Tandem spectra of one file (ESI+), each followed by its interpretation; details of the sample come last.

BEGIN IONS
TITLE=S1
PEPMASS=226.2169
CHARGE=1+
226.2169 100 precursor
100.0755 16 C5H10NO+
69.0702 13 C5H9+
180.1749 12 C12H22N+ (loss of C2H6O)
220.8842 10
97.1015 9 C7H13+
184.2068 9 C12H26N+ (loss of C2H2O)
220.9051 9
84.9247 8
160.0132 7
END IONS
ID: Ion formula probably C14H28NO+. Observed at 2.2 min.

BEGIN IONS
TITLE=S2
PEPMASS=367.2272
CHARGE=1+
367.2274 100 precursor
57.0705 47 C4H9+
349.2168 22 C24H29O2+ (loss of H2O)
297.1835 7 C20H25O2+ (loss of C4H6O)
293.1542 7 C20H21O2+ (loss of C4H10O)
337.1797 7 C22H25O3+ (loss of C2H6)
352.2074 6
353.2489 6
311.1048 6
95.0853 6 C7H11+
END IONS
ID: Ion formula probably C24H31O3+. Observed at 2.7 min.

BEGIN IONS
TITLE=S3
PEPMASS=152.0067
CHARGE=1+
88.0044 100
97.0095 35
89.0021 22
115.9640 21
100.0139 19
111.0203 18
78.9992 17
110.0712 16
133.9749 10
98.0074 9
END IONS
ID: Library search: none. No formula scored well. Observed at 4.2 min.

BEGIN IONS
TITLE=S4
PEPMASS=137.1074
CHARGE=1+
137.1074 100 precursor
109.0763 13 C6H9N2+ (loss of C2H4)
95.0605 7 C5H7N2+ (loss of C3H6)
END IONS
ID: C8H13N2+; most likely C8H12N2 as [M+H]+. No structure assigned. Observed at 4.6 min.

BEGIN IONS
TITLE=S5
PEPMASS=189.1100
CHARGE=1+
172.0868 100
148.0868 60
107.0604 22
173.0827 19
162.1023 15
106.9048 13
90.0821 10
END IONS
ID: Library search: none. No formula scored well. Observed at 5.0 min.

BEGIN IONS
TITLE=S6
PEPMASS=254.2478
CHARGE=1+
254.2479 100 precursor
212.2375 56 C14H30N+ (loss of C2H2O)
69.0702 35 C5H9+
83.0857 29 C6H11+
60.0449 26 C2H6NO+
57.0704 19 C4H9+
97.1013 16 C7H13+
111.1170 14 C8H15+
185.8893 9
71.0859 8 C5H11+
END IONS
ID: C16H32NO+; most likely C16H31NO as [M+H]+. No structure assigned. Observed at 5.8 min.

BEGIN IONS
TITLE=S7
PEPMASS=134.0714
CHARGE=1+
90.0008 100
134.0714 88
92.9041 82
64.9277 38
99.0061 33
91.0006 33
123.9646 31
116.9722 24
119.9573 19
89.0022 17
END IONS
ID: Ion formula C7H8N3+; adduct and structure open. This scan alone may not settle the call. Some main peaks are unassigned, so the spectrum may be mixed. Observed at 5.9 min.

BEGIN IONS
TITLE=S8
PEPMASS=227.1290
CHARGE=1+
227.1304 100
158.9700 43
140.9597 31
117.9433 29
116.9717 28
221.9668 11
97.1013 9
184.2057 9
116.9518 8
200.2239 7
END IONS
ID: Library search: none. No formula scored well. Observed at 5.9 min.

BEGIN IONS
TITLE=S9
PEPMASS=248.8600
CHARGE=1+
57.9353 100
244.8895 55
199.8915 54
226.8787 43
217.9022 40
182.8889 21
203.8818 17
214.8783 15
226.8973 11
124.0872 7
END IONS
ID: Reads as inorganic or metal-containing ion. Observed at 6.0 min.

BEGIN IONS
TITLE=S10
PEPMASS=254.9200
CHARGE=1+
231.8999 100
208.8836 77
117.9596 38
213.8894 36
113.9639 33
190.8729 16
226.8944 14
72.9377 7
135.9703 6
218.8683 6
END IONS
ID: Reads as inorganic or metal-containing ion. Observed at 6.0 min.

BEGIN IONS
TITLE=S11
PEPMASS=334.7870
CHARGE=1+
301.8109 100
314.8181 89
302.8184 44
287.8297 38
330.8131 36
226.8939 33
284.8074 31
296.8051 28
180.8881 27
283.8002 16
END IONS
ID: Reads as inorganic or metal-containing ion. Observed at 6.4 min.

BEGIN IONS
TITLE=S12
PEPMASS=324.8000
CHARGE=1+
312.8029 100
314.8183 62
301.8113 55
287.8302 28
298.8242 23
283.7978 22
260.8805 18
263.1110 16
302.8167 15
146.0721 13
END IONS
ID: Reads as inorganic or metal-containing ion. Observed at 6.4 min.

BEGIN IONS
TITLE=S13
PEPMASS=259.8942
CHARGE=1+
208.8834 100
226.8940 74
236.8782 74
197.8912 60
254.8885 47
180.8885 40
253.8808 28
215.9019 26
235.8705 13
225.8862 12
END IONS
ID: Reads as inorganic or metal-containing ion. Observed at 6.5 min.

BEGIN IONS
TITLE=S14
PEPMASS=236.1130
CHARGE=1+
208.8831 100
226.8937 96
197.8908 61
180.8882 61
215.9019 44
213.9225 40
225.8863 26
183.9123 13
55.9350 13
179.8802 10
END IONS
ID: Reads as inorganic or metal-containing ion. Observed at 6.7 min.

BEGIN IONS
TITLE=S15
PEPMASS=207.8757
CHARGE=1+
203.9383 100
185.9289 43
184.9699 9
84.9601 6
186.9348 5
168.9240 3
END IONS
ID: Reads as inorganic or metal-containing ion. Observed at 6.8 min.

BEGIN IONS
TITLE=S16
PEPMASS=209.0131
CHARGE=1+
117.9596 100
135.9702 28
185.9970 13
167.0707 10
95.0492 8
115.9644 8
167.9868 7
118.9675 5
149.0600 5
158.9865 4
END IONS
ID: Reads as inorganic or metal-containing ion. Observed at 10.5 min.

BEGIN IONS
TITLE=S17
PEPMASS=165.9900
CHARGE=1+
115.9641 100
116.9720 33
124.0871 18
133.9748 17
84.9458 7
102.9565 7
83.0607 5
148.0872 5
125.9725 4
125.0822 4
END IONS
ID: Reads as inorganic or metal-containing ion. Observed at 12.5 min.

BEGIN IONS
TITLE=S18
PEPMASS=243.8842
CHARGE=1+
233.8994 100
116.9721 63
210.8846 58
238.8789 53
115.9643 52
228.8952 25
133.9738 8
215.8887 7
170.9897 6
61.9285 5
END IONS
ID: Reads as inorganic or metal-containing ion. Observed at 12.8 min.

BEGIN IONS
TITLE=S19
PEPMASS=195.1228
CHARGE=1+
136.0867 100 C7H10N3+ (loss of C2H5NO)
195.1259 99 precursor
87.9770 90
135.1168 88
113.9636 85
135.0439 83
135.0916 51 C8H11N2+ (loss of CH4N2O)
153.1138 46 C7H13N4+ (loss of C2H2O)
152.1441 45
93.0701 40 C7H9+
END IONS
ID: Ion formula probably C9H15N4O+. Observed at 13.8 min.

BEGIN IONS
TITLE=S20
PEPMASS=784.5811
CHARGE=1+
146.9818 100 C2H5NaO4P+
86.0966 44 C5H12N+
90.9767 24
57.0703 8 C4H9+
584.8872 7
351.1114 7
443.7895 7
366.0015 7
85.1011 7 C6H13+
499.8074 6
END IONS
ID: C42H84NNaO8P+; most likely C42H84NO8P as [M+Na]+. No structure assigned. Class: Glycerophospholipids. Observed at 13.8 min.

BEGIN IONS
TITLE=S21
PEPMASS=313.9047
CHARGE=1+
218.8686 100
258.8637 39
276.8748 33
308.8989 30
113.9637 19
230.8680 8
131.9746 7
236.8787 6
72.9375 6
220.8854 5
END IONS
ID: Reads as inorganic or metal-containing ion. Observed at 13.9 min.

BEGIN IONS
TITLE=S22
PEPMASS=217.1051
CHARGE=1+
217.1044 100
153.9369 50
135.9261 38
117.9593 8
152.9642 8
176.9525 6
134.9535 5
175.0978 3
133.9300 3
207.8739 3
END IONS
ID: Reads as inorganic or metal-containing ion. Observed at 14.0 min.

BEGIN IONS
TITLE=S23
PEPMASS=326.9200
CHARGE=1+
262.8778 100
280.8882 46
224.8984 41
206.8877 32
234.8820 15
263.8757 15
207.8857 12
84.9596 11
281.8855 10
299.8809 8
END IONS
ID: Reads as inorganic or metal-containing ion. Observed at 14.1 min.

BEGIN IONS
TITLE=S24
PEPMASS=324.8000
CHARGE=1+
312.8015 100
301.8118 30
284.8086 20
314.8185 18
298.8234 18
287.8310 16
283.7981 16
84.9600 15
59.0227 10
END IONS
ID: Reads as inorganic or metal-containing ion. Observed at 14.5 min.

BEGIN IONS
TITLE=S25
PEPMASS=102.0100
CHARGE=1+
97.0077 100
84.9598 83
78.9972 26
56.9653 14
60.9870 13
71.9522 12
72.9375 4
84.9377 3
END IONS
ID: Reads as calcium adduct ion (CaCH6N2O+). Observed at 14.8 min.

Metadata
Instrument: Q Exactive
Sample metadata: run type: blank
Project: ABX 3D Mouse Plates 22-28
